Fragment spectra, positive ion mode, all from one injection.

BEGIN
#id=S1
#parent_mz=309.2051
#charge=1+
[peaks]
67.0546 : 13 (C5H7+) | 69.0701 : 16 (C5H9+) | 79.0545 : 15 (C6H7+) | 81.0700 : 62 (C6H9+) | 91.0544 : 14 (C7H7+) | 93.0702 : 30 (C7H9+)
95.0856 : 25 (C7H11+) | 99.0805 : 13 (C6H11O+) | 107.0857 : 12 (C8H11+) | 109.0646 : 53 (C7H9O+) | 109.1013 : 14 (C8H13+) | 119.0857 : 11 (C9H11+)
121.1014 : 12 (C9H13+) | 123.0809 : 14 (C8H11O+) | 131.0855 : 10 (C10H11+) | 157.1015 : 11 (C12H13+) | 250.0904 : 35 | 263.0808 : 100
273.1853 : 15 (C18H25O2+ loss of 2 H2O) | 281.0931 : 44 | 291.1612 : 15 | 291.1954 : 60 (C18H27O3+ loss of H2O)
END
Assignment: The ion is C18H29O4+. tR 3.8 min.

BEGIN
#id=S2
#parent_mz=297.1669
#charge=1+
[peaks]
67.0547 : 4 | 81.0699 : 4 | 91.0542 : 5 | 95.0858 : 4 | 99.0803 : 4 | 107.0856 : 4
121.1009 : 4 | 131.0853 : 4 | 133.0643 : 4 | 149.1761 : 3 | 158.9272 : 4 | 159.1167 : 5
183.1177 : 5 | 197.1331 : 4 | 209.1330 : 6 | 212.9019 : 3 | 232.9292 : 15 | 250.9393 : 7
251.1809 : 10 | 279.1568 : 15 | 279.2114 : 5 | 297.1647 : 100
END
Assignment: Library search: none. No formula scored well. Neutral losses: H2O to 279.1568. Low-mass fragments fit 159.1167 C12H15+, 131.0853 C10H11+, 121.1009 C9H13+, 107.0856 C8H11+, 99.0803 C6H11O+, 95.0858 C7H11+, 91.0542 C7H7+, 81.0699 C6H9+, 67.0547 C5H7+. tR 3.7 min.

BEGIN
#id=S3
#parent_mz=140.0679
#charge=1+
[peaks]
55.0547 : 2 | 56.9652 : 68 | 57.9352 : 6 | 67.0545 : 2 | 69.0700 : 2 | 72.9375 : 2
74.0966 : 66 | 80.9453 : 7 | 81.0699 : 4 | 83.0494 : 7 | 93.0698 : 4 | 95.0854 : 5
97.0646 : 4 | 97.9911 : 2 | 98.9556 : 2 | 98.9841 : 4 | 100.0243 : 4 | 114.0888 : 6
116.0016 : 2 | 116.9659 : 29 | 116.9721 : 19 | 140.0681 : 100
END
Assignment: Best ion formula, uncertain: C5H11NNaO2+. This spectrum alone may not be enough to confirm it. Some main peaks are unassigned, so the spectrum may be mixed. tR 3.8 min.

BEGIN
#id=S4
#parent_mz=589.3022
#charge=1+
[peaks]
51.0683 : 4 | 61.8954 : 4 | 68.0208 : 4 | 199.9932 : 5 | 227.1540 : 35 (C15H19N2+) | 253.1693 : 100 (C17H21N2+)
343.1655 : 25 (C19H23N2O4+) | 406.2159 : 6 (C29H28NO+) | 420.2295 : 22 | 421.2358 : 57 | 477.5024 : 6 | 513.3217 : 7
571.9027 : 5 | 589.3029 : 32 (C33H41N4O6+ precursor)
END
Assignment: Best ion formula, uncertain: C33H41N4O6+. This ion alone may not settle the call. tR 3.8 min.

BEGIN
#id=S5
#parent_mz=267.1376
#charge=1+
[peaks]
107.0491 : 100 (C7H7O+) | 121.0647 : 7 (C8H9O+) | 133.0647 : 28 (C9H9O+) | 135.0804 : 4 (C9H11O+) | 145.0651 : 4 | 147.0803 : 18 (C10H11O+)
159.0803 : 16 (C11H11O+) | 173.0965 : 8 (C12H13O+ loss of C6H6O) | 267.1380 : 28 (C18H19O2+ precursor)
END
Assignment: C18H19O2+; most likely C18H18O2 as [M+H]+. No structure assigned. tR 3.7 min.
Candidates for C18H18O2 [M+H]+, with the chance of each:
8% 4b,5,6,10b,11,12-hexahydrochrysene-2,8-diol, Oc1ccc2c(c1)CCC1c3ccc(O)cc3CCC21
5% Oc1ccc2c(c1)CCC1(C2)Cc2ccc(O)cc2C1
4% Oc1ccc2c(c1)CC1(CC2)Cc2ccc(O)cc2C1
83% none of these

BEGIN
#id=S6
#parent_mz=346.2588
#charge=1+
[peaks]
60.0448 : 100 (C2H6NO+) | 71.0858 : 5 (C5H11+) | 99.0807 : 5 (C6H11O+) | 109.1013 : 4 (C8H13+) | 139.1118 : 5 (C9H15O+) | 142.1227 : 8 (C8H16NO+)
155.1068 : 6 (C9H15O2+) | 160.1331 : 8 (C8H18NO2+) | 173.1172 : 12 (C9H17O3+) | 180.1021 : 9 (C10H14NO2+) | 196.1329 : 8 | 211.1333 : 5
214.1439 : 5 (C11H20NO3+) | 232.1534 : 7 (C11H22NO4+) | 268.1349 : 3 | 287.1391 : 2 | 346.2595 : 14 (C18H36NO5+ precursor)
END
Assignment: Best ion formula, uncertain: C18H36NO5+. A better scan would help confirm this. tR 3.8 min.

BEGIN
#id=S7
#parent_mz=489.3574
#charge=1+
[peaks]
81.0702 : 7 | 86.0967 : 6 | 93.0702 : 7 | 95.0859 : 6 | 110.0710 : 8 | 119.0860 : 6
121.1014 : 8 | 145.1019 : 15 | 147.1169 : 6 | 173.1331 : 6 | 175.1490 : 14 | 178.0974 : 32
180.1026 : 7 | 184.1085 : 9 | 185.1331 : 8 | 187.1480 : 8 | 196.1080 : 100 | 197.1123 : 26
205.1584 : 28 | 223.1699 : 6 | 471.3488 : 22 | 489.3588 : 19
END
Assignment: Best ion formula, uncertain: C30H49O5+. This ion alone may not settle the call. tR 3.7 min.

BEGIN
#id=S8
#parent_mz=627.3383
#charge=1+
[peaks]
70.9310 : 5 | 126.0913 : 6 (C7H12NO+) | 160.9912 : 5 | 187.1089 : 5 | 201.8562 : 6 | 211.0531 : 5
213.0038 : 5 (C8H5O7+) | 224.8614 : 5 | 251.0974 : 6 (C7H15N4O6+) | 288.9198 : 6 | 315.1113 : 12 (C20H15N2O2+) | 359.1608 : 10 (C19H23N2O5+)
363.8523 : 5 | 377.1701 : 100 (C19H25N2O6+) | 407.1543 : 6 (C18H23N4O7+) | 502.2516 : 46
END
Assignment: C33H47N4O8+; most likely C33H46N4O8 as [M+H]+. No structure assigned. A better scan would help confirm this. tR 3.8 min.

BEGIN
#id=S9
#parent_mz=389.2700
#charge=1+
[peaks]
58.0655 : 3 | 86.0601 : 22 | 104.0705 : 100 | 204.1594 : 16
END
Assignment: Best ion formula, uncertain: C24H37O4+. A better scan would help confirm this. Some main peaks are unassigned, so the spectrum may be mixed. tR 3.8 min.

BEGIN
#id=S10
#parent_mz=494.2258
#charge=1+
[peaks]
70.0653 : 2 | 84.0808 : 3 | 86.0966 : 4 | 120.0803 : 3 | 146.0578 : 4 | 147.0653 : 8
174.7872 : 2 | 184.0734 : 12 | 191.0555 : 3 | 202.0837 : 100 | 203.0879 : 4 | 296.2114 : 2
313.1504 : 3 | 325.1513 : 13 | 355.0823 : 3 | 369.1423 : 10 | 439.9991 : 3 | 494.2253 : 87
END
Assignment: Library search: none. Candidate ion formulas, none certain: C25H33N3NaO6+, score 0.15. tR 3.8 min.

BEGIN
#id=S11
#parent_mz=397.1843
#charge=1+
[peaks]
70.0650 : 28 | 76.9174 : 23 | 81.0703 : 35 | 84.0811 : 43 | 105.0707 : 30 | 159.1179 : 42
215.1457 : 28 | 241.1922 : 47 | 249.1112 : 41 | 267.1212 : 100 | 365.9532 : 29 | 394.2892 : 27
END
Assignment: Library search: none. No formula scored well. Low-mass fragments fit 84.0811 C5H10N+, 81.0703 C6H9+, 70.0650 C4H8N+. tR 3.8 min.

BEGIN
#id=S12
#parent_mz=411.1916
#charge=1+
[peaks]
72.0811 : 3 | 89.1074 : 4 (C4H13N2+) | 117.0334 : 2 | 145.0284 : 24 (C9H5O2+) | 147.0440 : 35 (C9H7O2+) | 175.0535 : 31
177.0546 : 100 (C10H9O3+) | 178.0575 : 4 | 201.0328 : 11 | 218.1174 : 6 (C13H16NO2+) | 235.1442 : 22 (C13H19N2O2+) | 248.1284 : 3
265.1543 : 17 (C14H21N2O3+) | 411.1902 : 2 (C23H27N2O5+ precursor)
END
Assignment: [M+H]+ of C23H26N2O5; best candidate, uncertain: COc1cc(C=CC(=O)NCCCCNC(=O)C=Cc2ccc(O)cc2)ccc1O. Class: Cinnamic acids and derivatives. tR 3.7 min.
Candidates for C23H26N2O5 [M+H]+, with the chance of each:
70% COc1cc(C=CC(=O)NCCCCNC(=O)C=Cc2ccc(O)cc2)ccc1O
4% Coumaroyl feruloylputrescine, COc1cc(C=CC(=O)N(CCCCN)C(=O)C=Cc2ccc(O)cc2)ccc1O
26% none of these

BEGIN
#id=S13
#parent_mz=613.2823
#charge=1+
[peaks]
81.0705 : 5 (C6H9+) | 126.0223 : 32 (C2H8NO3S+) | 208.0640 : 8 (C7H14NO4S+) | 209.1325 : 9 | 227.1437 : 9 (C16H19O+) | 319.2421 : 27
337.2527 : 37 | 403.0248 : 5 | 438.2502 : 5 | 462.2673 : 100 (C22H40NO9+) | 463.2719 : 7 | 480.2751 : 34
498.2876 : 10 | 503.5908 : 5 | 573.3546 : 5 | 594.4144 : 5
END
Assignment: [M+NH4]+ of C26H45NO10S2; a weak lead is 3-Sulfocholyltaurine, CC(CCC(=O)NCCS(=O)(=O)O)C1CCC2C3C(O)CC4CC(OS(=O)(=O)O)CCC4(C)C3CC(O)C12C or something close to it. Class: Steroids and steroid derivatives. tR 3.6 min.
Candidates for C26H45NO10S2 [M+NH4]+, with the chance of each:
28% 3-Sulfocholyltaurine, CC(CCC(=O)NCCS(=O)(=O)O)C1CCC2C3C(O)CC4CC(OS(=O)(=O)O)CCC4(C)C3CC(O)C12C
14% CC(CCC(=O)NCCS(=O)(=O)O)C1CCC2C3C(OS(=O)(=O)O)CC4CC(O)CCC4(C)C3CC(O)C12C
3% CC(CCC(=O)NCCS(=O)(=O)O)C1CCC2C3C(O)CC4CC(O)CCC4(C)C3CC(OS(=O)(=O)O)C12C (in silico)
55% none of these

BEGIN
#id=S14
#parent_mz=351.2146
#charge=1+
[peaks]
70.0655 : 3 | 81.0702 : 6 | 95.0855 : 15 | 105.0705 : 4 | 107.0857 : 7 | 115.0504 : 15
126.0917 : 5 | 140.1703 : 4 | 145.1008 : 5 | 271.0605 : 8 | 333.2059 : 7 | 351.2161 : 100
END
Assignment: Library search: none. No formula scored well. Low-mass fragments fit 145.1008 C11H13+, 126.0917 C7H12NO+, 115.0504 C4H7N2O2+, 107.0857 C8H11+, 105.0705 C8H9+, 95.0855 C7H11+, 81.0702 C6H9+, 70.0655 C4H8N+. tR 3.7 min.

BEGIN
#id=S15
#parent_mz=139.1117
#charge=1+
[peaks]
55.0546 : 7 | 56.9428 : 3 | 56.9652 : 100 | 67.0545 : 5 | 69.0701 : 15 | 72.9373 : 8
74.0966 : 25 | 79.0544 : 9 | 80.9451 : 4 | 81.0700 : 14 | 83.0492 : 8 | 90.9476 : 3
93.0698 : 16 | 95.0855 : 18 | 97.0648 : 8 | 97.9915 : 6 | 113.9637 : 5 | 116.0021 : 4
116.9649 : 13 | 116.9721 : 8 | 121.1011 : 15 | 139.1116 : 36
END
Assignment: The ion is C9H15O+. Some main peaks are unassigned, so the spectrum may be mixed. tR 3.7 min.

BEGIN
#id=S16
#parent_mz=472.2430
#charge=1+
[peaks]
59.0495 : 2 | 72.0811 : 3 | 91.0540 : 3 | 124.0758 : 7 (C7H10NO+) | 131.0703 : 3 | 168.0656 : 6 (C8H10NO3+)
180.1017 : 100 (C10H14NO2+) | 181.1055 : 6 | 303.1697 : 28 (C17H23N2O3+) | 304.1734 : 3 | 347.1598 : 27 (C18H23N2O5+) | 348.1624 : 2
END
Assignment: Best ion formula, uncertain: C25H34N3O6+. This ion alone may not settle the call. tR 3.8 min.

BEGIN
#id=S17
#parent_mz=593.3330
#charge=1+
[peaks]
55.0548 : 4 (C4H7+) | 81.0701 : 10 (C6H9+) | 83.0856 : 8 (C6H11+) | 124.0760 : 6 (C7H10NO+) | 126.0916 : 8 (C7H12NO+) | 152.0711 : 5 (C8H10NO2+)
166.0862 : 29 (C9H12NO2+) | 178.0861 : 5 (C10H12NO2+) | 180.1018 : 15 (C10H14NO2+) | 285.1594 : 6 (C17H21N2O2+) | 301.1548 : 5 (C17H21N2O3+) | 344.1732 : 6
345.1810 : 100 (C19H25N2O4+) | 346.1855 : 10 | 468.2490 : 39 (C26H34N3O5+) | 469.2537 : 8 | 470.2644 : 18 (C26H36N3O5+) | 471.2682 : 3
593.3325 : 41 (C33H45N4O6+ precursor)
END
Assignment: [M+H]+ of C33H44N4O6; best candidate, uncertain: Urobilinogen, CCC1=C(C)C(Cc2[nH]c(Cc3[nH]c(CC4NC(=O)C(C)=C4CC)c(C)c3CCC(=O)O)c(CCC(=O)O)c2C)NC1=O. Class: Tetrapyrroles and derivatives. tR 3.8 min.
Candidates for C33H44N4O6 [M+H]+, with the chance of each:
54% Urobilinogen, CCC1=C(C)C(Cc2[nH]c(Cc3[nH]c(CC4NC(=O)C(C)=C4CC)c(C)c3CCC(=O)O)c(CCC(=O)O)c2C)NC1=O
46% none of these

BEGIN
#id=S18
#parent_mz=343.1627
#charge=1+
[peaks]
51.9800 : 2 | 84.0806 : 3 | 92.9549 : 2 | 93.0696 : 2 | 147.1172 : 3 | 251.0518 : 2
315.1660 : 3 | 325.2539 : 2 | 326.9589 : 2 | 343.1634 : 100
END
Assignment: Best ion formula, uncertain: C17H24N2NaO4+. A better scan would help confirm this. tR 3.7 min.

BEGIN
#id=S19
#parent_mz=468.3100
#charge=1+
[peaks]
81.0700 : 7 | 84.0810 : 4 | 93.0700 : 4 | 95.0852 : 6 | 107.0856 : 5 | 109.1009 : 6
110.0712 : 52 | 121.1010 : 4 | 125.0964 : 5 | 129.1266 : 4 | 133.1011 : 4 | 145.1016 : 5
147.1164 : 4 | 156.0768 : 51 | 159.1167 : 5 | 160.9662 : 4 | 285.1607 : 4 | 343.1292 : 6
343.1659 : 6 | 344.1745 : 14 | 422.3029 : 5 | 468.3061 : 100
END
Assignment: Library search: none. No formula scored well. Low-mass fragments fit 159.1167 C12H15+, 147.1164 C11H15+, 145.1016 C11H13+, 133.1011 C10H13+, 125.0964 C8H13O+, 121.1010 C9H13+, 110.0712 C5H8N3+, 109.1009 C8H13+, 107.0856 C8H11+, 95.0852 C7H11+, 93.0700 C7H9+, 84.0810 C5H10N+, 81.0700 C6H9+. tR 3.8 min.

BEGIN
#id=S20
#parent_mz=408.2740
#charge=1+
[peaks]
60.9573 : 2 | 73.0508 : 2 | 84.0808 : 2 (C5H10N+) | 93.0702 : 2 (C7H9+) | 121.0639 : 2 (C8H9O+) | 125.0953 : 2 (C8H13O+)
144.0651 : 2 (C6H10NO3+) | 173.9851 : 2 | 187.1475 : 2 (C14H19+) | 222.1503 : 2 | 239.2241 : 2 | 290.2110 : 4 (C18H28NO2+)
308.2206 : 3 (C18H30NO3+) | 391.2106 : 2 | 408.2744 : 100 (C23H38NO5+ precursor)
END
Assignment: Best ion formula, uncertain: C23H38NO5+. tR 3.7 min.

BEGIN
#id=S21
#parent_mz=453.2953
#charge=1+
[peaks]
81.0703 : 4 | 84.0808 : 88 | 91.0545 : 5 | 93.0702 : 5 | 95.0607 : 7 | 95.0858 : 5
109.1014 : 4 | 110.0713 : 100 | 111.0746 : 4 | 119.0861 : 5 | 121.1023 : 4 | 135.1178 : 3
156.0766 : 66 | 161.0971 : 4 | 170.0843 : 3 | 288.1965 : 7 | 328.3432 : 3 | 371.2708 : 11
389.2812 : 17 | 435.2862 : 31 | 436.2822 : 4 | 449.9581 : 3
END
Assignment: Best ion formula, uncertain: C24H41N2O6+. This ion alone may not settle the call. tR 3.8 min.

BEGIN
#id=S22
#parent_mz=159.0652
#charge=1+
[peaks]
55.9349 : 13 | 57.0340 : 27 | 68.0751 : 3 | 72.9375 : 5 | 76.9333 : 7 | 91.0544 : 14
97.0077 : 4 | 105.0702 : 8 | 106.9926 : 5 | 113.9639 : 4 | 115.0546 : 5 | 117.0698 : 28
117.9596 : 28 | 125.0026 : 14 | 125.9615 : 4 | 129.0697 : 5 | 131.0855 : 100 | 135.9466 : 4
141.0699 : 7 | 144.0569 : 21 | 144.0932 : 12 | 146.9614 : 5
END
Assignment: Best ion formula, uncertain: C7H11O4+. A better scan would help confirm this. tR 3.7 min.

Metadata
Organism or sample type: Mus musculus
MS platform: Q Exactive
Preparation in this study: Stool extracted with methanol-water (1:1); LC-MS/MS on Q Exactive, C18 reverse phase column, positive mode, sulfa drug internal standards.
Sample: method: C18 reverse phase, positive mode, Q Exactive; latitude and longitude as deposited: 42.06 N, 87.67 W; treatment: BBS (control); time: surgery; extract: methanol-water (1:1); material: stool; strain: C57BL/6N; sleep: sleep deprivation
Title: ONR Primary - Stool
